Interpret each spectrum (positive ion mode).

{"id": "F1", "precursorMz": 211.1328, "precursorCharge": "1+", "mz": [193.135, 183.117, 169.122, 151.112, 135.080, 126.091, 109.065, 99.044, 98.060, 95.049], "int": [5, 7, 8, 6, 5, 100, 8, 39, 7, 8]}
C12H19O3+; most likely C12H18O3 as [M+H]+. No structure assigned. Elutes at 114 s.

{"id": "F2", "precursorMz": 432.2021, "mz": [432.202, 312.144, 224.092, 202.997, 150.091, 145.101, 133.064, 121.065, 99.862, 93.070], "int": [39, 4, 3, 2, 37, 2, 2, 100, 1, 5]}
Tentative composition C23H30NO7+. Confidence 0.65. Elutes at 138 s.
Peak assignments: 432.202 precursor | 312.144 C15H22NO6+ | 150.091 C9H12NO+ | 121.065 C8H9O+ | 93.070 C7H9+

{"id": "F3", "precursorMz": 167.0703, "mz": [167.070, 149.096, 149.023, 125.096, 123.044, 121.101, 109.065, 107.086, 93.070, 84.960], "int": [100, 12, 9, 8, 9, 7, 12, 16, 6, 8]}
C9H11O3+; most likely C9H10O3 as [M+H]+. No structure assigned. Confidence 0.81. Elutes at 103 s.
Peak assignments: 167.070 precursor | 123.044 C7H7O2+ | 109.065 C7H9O+ | 93.070 C7H9+

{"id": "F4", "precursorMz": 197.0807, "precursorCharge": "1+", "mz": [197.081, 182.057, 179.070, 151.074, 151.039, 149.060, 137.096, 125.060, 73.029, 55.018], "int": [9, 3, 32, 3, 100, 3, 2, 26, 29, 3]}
[M+H]+ of C10H12O4; best candidate, uncertain: beta-Hydroxypropiovanillone, COc1cc(C(=O)CCO)ccc1O. Confidence 0.58. Elutes at 122 s.
Peak assignments: 197.081 precursor | 179.070 C10H11O3+ | 151.039 C8H7O3+ | 125.060 C7H9O2+ | 73.029 C3H5O2+
Possible structures for C10H12O4 [M+H]+ (probability): beta-Hydroxypropiovanillone, COc1cc(C(=O)CCO)ccc1O 0.58 | 3-hydroxy-1-(3-hydroxy-4-methoxyphenyl)propan-1-one, COc1ccc(C(=O)CCO)cc1O 0.03 | something else 0.39

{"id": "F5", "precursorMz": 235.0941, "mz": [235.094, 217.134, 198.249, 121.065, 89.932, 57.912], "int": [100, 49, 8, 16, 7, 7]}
Tentative composition C11H16NaO4+. This ion alone may not settle the call. Elutes at 98 s.

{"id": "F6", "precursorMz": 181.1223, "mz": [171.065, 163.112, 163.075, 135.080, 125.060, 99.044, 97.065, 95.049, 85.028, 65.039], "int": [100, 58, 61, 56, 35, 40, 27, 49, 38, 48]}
Composition C11H17O2+; not identified further. Confidence 1.00. Elutes at 122 s.
Peak assignments: 163.112 C11H15O+ | 135.080 C9H11O+ | 125.060 C7H9O2+ | 99.044 C5H7O2+ | 97.065 C6H9O+ | 95.049 C6H7O+ | 85.028 C4H5O2+ | 65.039 C5H5+

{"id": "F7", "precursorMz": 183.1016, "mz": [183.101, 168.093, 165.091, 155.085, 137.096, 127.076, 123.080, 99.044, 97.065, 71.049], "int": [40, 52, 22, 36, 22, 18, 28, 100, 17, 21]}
C10H15O3+; most likely C10H14O3 as [M+H]+. No structure assigned. Confidence 0.78. Elutes at 122 s.
Peak assignments: 183.101 precursor | 165.091 C10H13O2+ | 137.096 C9H13O+ | 127.076 C7H11O2+ | 123.080 C8H11O+ | 99.044 C5H7O2+ | 97.065 C6H9O+ | 71.049 C4H7O+

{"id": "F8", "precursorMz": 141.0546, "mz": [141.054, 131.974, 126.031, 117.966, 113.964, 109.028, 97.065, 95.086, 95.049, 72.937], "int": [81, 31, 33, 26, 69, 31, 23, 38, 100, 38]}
C7H9O3+; most likely C7H8O3 as [M+H]+. No structure assigned. Confidence 0.89. Elutes at 96 s.
Peak assignments: 141.054 precursor | 126.031 C6H6O3+• | 109.028 C6H5O2+ | 97.065 C6H9O+ | 95.049 C6H7O+
Possible structures for C7H8O3 [M+H]+ (probability): 3-Methoxycatechol, COc1cccc(O)c1O 0.11 | 2-Methoxyhydroquinone, COc1cc(O)ccc1O 0.06 | 2-methoxyresorcinol, COc1c(O)cccc1O 0.05 | 4-Methoxybenzene-1,2-diol, COc1ccc(O)c(O)c1 0.04 | 4-methoxybenzene-1,3-diol, COc1ccc(O)cc1O 0.03 | something else 0.71

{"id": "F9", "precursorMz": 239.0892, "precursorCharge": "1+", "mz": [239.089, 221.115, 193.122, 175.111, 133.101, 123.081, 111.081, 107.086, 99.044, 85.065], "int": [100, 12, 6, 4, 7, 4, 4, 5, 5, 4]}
Tentative composition C10H16NaO5+. This ion alone may not settle the call. Confidence 0.69. Elutes at 125 s.
Peak assignments: 239.089 precursor | 123.081 C8H11O+ | 111.081 C7H11O+ | 107.086 C8H11+ | 99.044 C5H7O2+ | 85.065 C5H9O+

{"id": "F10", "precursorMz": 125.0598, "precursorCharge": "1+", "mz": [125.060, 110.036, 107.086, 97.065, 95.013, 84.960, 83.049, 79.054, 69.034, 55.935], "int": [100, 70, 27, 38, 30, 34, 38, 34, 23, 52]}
C7H9O2+; most likely C7H8O2 as [M+H]+. No structure assigned. Confidence 0.73. Elutes at 132 s.
Peak assignments: 125.060 precursor | 110.036 C6H6O2+• | 97.065 C6H9O+ | 95.013 C5H3O2+ | 83.049 C5H7O+ | 79.054 C6H7+ | 69.034 C4H5O+
Possible structures for C7H8O2 [M+H]+ (probability): Guaiacol, COc1ccccc1O 0.11 | 3-methoxyphenol, COc1cccc(O)c1 0.05 | 4-Methoxyphenol, COc1ccc(O)cc1 0.04 | Methylhydroquinone, Cc1cc(O)ccc1O 0.03 | something else 0.77

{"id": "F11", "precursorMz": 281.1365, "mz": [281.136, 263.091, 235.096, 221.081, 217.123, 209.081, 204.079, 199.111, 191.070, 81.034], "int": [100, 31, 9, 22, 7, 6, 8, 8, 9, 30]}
Small ions: 81.034 C5H5O+. Formula: undetermined. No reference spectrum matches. Elutes at 135 s.

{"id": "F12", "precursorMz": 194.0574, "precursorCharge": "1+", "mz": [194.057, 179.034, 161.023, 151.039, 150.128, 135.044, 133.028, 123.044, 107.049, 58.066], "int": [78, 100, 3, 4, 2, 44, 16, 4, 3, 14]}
Reads as calcium adduct ion (CaC4H14N2O4+). Confidence 0.63. Elutes at 128 s.

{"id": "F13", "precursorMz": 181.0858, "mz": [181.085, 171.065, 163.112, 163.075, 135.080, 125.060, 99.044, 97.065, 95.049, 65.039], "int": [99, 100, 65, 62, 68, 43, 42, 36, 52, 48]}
Composition C10H13O3+; not identified further. Confidence 0.99. Elutes at 119 s.
Peak assignments: 181.085 precursor | 163.075 C10H11O2+ | 135.080 C9H11O+ | 125.060 C7H9O2+ | 99.044 C5H7O2+ | 97.065 C6H9O+ | 95.049 C6H7O+ | 65.039 C5H5+

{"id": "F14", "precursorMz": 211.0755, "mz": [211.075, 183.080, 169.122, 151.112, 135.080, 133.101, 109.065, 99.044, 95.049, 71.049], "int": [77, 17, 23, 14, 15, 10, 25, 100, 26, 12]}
Composition C14H11O2+; not identified further. Elutes at 139 s.

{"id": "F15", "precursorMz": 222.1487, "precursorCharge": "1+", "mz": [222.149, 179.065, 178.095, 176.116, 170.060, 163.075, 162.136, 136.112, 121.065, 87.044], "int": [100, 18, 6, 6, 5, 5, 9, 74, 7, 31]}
Composition C13H20NO2+; not identified further. A better scan would help confirm this. Confidence 0.97. Elutes at 118 s.
Peak assignments: 222.149 precursor | 163.075 C10H11O2+ | 136.112 C9H14N+ | 121.065 C8H9O+ | 87.044 C4H7O2+

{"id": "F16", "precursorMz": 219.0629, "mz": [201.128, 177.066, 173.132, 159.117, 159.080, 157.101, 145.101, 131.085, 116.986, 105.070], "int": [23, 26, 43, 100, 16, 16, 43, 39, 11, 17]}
Composition C10H12NaO4+; not identified further. This ion alone may not settle the call. Much of the strong signal is not assigned to this ion. Elutes at 124 s.

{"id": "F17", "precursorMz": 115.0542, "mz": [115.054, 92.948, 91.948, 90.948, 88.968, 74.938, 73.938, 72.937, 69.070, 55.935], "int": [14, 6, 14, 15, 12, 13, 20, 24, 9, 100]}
Likely inorganic or metal-containing ion. Confidence 0.80. Elutes at 110 s.

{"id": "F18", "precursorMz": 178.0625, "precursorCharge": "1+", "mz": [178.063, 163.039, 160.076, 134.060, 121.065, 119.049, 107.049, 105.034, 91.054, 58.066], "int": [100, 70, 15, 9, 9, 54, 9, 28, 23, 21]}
Reads as calcium adduct ion (CaC4H14N2O3+). Confidence 0.57. Elutes at 132 s.

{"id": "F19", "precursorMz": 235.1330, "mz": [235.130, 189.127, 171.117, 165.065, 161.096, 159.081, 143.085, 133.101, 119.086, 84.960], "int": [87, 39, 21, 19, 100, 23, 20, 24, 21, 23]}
Neutral losses: CH2O2 to 189.127, CH2O2 + H2O to 171.117. Small ions: 171.117 C13H15+, 165.065 C8H9N2O2+, 143.085 C11H11+, 133.101 C10H13+, 119.086 C9H11+. Formula: undetermined. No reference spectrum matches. Elutes at 117 s.

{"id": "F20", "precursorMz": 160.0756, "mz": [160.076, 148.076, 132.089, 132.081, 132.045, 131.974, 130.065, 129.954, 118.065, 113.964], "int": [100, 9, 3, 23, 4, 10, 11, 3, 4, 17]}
C10H10NO+; most likely C10H9NO as [M+H]+. No structure assigned. Confidence 0.84. Elutes at 105 s.
Peak assignments: 160.076 precursor | 132.081 C9H10N+ | 132.045 C8H6NO+ | 130.065 C9H8N+ | 118.065 C8H8N+
Possible structures for C10H9NO [M+H]+ (probability): Indole-3-acetaldehyde, O=CCc1c[nH]c2ccccc12 0.33 | something else 0.67

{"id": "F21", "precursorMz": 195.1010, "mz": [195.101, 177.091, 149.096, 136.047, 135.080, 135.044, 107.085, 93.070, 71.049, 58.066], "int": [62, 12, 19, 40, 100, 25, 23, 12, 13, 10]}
C11H15O3+; most likely C11H14O3 as [M+H]+. No structure assigned. Confidence 0.85. Elutes at 101 s.
Peak assignments: 195.101 precursor | 177.091 C11H13O2+ | 149.096 C10H13O+ | 135.080 C9H11O+ | 135.044 C8H7O2+ | 107.085 C8H11+ | 93.070 C7H9+ | 71.049 C4H7O+
Possible structures for C11H14O3 [M+H]+ (probability): Galiellalactone, CC1C=C2C(=O)OC3CCC(C1)C23O 0.18 | Dehydrololiolide, (R)-, CC1(C)CC(=O)CC2(C)OC(=O)C=C12 0.06 | 4a,5-dimethyl-4,5,6,7-tetrahydroisochromene-1,3-dione, CC1CCC=C2C(=O)OC(=O)CC21C 0.04 | 8-methyl-2-oxatricyclo[6.3.0.01,5]undecane-3,9-dione, CC12CCC3CC(=O)OC31CCC2=O 0.03 | something else 0.69

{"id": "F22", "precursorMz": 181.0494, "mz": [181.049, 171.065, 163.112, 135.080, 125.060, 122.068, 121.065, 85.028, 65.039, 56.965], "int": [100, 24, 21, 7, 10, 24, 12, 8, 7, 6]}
Composition C9H9O4+; not identified further. Elutes at 107 s.

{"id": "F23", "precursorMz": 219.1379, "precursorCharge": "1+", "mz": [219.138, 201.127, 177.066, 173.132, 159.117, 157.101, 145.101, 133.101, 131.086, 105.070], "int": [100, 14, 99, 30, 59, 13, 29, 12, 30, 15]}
Composition C14H19O2+; not identified further. Confidence 1.00. Elutes at 105 s.
Peak assignments: 219.138 precursor | 201.127 C14H17O+ | 173.132 C13H17+ | 159.117 C12H15+ | 157.101 C12H13+ | 145.101 C11H13+ | 133.101 C10H13+ | 131.086 C10H11+ | 105.070 C8H9+

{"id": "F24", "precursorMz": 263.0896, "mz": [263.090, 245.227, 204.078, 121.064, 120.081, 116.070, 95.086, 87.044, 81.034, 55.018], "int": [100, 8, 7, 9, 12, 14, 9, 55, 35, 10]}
Small ions: 121.064 C8H9O+, 120.081 C8H10N+, 116.070 C5H10NO2+, 95.086 C7H11+, 87.044 C4H7O2+, 81.034 C5H5O+, 55.018 C3H3O+. Commonly read as 120.081 (phenylalanine immonium), though other structures fit. Formula: undetermined. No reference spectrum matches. Elutes at 123 s.

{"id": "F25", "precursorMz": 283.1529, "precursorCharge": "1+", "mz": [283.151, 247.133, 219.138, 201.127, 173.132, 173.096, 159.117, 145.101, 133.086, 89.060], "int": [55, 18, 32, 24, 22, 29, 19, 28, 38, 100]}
Neutral losses: CH2O2 + H2O to 219.138. Small ions: 173.132 C13H17+, 159.117 C12H15+, 145.101 C11H13+, 133.086 C6H13O3+, 89.060 C4H9O2+. Commonly read as 133.086 (polyethylene glycol unit), 89.060 (polyethylene glycol unit), though other structures fit. Formula: undetermined. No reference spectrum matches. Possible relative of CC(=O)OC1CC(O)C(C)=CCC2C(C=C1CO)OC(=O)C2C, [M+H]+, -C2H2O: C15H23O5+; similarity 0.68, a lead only. Elutes at 105 s.

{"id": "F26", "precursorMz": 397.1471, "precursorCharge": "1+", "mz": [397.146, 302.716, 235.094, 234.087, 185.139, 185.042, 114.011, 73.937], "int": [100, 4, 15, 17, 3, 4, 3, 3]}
Tentatively Dihydrosyringin, COc1cc(CCCO)cc(OC)c1OC1OC(CO)C(O)C(O)C1O or a related isomer (C17H26O9, [M+Na]+). Confidence 0.51. Elutes at 126 s.
Peak assignments: 397.146 precursor | 235.094 C11H16NaO4+ | 234.087 C11H15NaO4+• | 185.042 C6H10NaO5+
Possible structures for C17H26O9 [M+Na]+ (probability): Dihydrosyringin, COc1cc(CCCO)cc(OC)c1OC1OC(CO)C(O)C(O)C1O 0.51 | something else 0.49

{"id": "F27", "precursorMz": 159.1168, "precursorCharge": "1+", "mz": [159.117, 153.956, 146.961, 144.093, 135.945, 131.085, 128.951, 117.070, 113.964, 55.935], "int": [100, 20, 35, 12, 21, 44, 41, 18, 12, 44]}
Composition C12H15+; not identified further. A better scan would help confirm this. Elutes at 110 s.

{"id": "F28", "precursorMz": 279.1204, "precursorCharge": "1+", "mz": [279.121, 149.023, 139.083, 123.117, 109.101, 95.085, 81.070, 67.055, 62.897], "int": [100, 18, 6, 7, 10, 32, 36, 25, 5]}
Tentative composition C13H20NaO5+. This ion alone may not settle the call. Confidence 0.72. Elutes at 112 s.
Peak assignments: 279.121 precursor | 149.023 C8H5O3+ | 123.117 C9H15+ | 109.101 C8H13+ | 95.085 C7H11+ | 81.070 C6H9+ | 67.055 C5H7+

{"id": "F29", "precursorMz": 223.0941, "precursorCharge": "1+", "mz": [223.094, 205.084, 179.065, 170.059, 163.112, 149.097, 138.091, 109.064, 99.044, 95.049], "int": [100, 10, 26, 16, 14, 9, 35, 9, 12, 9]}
Tentative composition C10H16NaO4+. A better scan would help confirm this. Elutes at 112 s.

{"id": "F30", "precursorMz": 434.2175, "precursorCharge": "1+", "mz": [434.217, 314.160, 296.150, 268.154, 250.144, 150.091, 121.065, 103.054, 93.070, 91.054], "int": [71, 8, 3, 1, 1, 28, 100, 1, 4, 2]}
Formula candidates: C23H32NO7+ 0.89. Assuming C23H32NO7+: main product ions: 314.160 C15H24NO6+, 150.091 C9H12NO+, 121.065 C8H9O+. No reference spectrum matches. Elutes at 126 s.

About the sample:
Source given for the study: environmental samples
MS platform: Q Exactive
Preparation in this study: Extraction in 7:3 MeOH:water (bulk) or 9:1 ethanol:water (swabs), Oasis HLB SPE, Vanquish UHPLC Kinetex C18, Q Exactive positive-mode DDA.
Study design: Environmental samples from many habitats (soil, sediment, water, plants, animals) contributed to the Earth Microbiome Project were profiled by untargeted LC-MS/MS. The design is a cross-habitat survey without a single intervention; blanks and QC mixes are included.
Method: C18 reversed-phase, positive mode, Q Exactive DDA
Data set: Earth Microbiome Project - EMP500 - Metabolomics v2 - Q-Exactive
